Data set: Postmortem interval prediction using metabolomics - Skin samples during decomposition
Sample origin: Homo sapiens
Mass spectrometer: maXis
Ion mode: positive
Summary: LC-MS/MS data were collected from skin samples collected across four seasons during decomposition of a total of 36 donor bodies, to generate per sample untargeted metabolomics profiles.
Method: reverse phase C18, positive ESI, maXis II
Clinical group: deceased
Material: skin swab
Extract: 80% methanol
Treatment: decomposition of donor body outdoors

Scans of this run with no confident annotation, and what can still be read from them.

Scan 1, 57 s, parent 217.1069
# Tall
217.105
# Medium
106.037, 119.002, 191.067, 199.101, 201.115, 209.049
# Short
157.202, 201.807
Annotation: Tentative composition C10H17O5+. Another ion of the same compound would help confirm this.

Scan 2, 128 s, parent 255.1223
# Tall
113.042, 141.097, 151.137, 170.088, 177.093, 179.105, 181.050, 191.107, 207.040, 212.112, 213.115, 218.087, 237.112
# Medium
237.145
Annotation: Precursor loses H2O to 237.112, CH2O2 + H2O to 191.107. No formula scored well. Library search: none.

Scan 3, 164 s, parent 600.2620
# Tall
249.112 [C14H17O4+], 267.124 [C14H19O5+]
# Medium
250.121, 251.127 [C14H19O4+], 268.108, 283.143, 337.097 [C9H21O13+]
# Short
187.079, 209.075, 249.050, 252.130, 283.089, 339.127 [C13H23O10+], 439.139
Annotation: [M+NH4]+ of C28H38O13; a weak lead is Lyoniresinol 9'-glucoside, COc1cc(C2c3c(cc(OC)c(O)c3OC)CC(CO)C2COC2OC(CO)C(O)C(O)C2O)cc(OC)c1O or something close to it. Class: Lignan glycosides. Confidence 0.54.
Ranked candidates for C28H38O13 [M+NH4]+: Lyoniresinol 9'-glucoside, COc1cc(C2c3c(cc(OC)c(O)c3OC)CC(CO)C2COC2OC(CO)C(O)C(O)C2O)cc(OC)c1O (54%); Lyoniresinol 9-glucoside, COc1cc(C2c3c(cc(OC)c(O)c3OC)CC(COC3OC(CO)C(O)C(O)C3O)C2CO)cc(OC)c1O (17%); something else (29%)

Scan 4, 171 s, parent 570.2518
# Tall
249.112 [C14H17O4+], 267.124 [C14H19O5+]
# Medium
250.115, 251.129 [C14H19O4+], 268.128
# Short
181.057, 187.071, 219.101, 231.101, 233.118, 283.157, 307.148 [C24H19+], 308.156, 309.115
Annotation: C27H40NO12+; most likely C27H36O12 as [M+NH4]+. No structure assigned. Class: Lignan glycosides. Confidence 0.94.
Ranked candidates for C27H36O12 [M+NH4]+: Lyoniside, COc1cc(C2c3c(cc(OC)c(O)c3OC)CC(CO)C2COC2OCC(O)C(O)C2O)cc(OC)c1O (30%); something else (70%)

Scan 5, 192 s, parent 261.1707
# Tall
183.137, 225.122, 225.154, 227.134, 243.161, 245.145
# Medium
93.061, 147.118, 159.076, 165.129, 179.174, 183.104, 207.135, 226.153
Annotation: Precursor loses H2O to 243.161. No formula scored well. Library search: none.

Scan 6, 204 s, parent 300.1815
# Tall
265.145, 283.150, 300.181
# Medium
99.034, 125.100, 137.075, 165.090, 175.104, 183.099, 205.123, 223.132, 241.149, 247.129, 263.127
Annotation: Tentative composition C15H26NO5+. This scan alone may not settle the call. Some main peaks are unassigned, so the spectrum may be mixed.

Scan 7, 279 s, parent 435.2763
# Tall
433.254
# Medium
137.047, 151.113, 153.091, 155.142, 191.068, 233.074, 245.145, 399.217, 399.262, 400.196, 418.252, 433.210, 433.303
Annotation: Precursor loses NH3 to 418.252. Small ions: 151.113 C10H15O+. No formula scored well. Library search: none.

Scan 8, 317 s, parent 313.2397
# Tall
149.058 [C9H9O2+], 277.217 [C18H29O2+ loss of 2 H2O], 295.227 [C18H31O3+ loss of H2O]
# Medium
93.073, 161.136, 175.093, 179.126, 195.136, 217.143 [C11H21O4+ loss of C7H12], 231.214, 249.213, 278.221, 279.240, 296.171
Annotation: Ion formula C18H33O4+; adduct and structure open. This scan alone may not settle the call. Confidence 0.95.

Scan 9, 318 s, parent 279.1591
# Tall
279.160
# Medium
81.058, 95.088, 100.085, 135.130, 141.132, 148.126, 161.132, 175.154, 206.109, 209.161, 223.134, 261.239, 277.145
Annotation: Tentative composition C16H23O4+.

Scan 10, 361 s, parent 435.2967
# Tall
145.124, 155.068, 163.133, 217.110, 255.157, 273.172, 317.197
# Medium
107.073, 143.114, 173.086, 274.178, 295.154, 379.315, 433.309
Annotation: [M+H]+ of C22H42O8; a weak lead is Bis[2-(2-butoxyethoxy)ethyl] hexandioate, CCCCOCCOCCOC(=O)CCCCC(=O)OCCOCCOCCCC or something close to it. Some main peaks are unassigned, so the spectrum may be mixed.

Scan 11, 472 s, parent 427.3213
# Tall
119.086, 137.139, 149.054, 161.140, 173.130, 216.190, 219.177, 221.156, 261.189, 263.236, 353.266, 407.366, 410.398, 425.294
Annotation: Small ions: 161.140 C6H17N4O+, 119.086 C9H11+. No formula scored well. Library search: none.

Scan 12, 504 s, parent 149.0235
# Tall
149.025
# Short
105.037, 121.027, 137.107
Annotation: Tentative composition C8H5O3+. This scan alone may not settle the call.

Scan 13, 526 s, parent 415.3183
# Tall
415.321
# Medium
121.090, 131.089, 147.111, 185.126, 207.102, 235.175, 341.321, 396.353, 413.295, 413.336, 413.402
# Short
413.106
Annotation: Precursor loses C2H2O3 to 341.321. Small ions: 147.111 C6H15N2O2+. No formula scored well. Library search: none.

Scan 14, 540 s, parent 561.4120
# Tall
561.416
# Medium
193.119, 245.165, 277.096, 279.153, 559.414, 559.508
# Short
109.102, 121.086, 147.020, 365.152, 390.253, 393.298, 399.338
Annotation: Small ions: 121.086 C5H13O3+, 109.102 C8H13+. No formula scored well. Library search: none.

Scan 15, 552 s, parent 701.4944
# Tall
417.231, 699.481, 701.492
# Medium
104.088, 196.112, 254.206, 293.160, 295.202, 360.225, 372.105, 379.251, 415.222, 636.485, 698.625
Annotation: Tentative composition C40H70NaO8+. Another ion of the same compound would help confirm this.
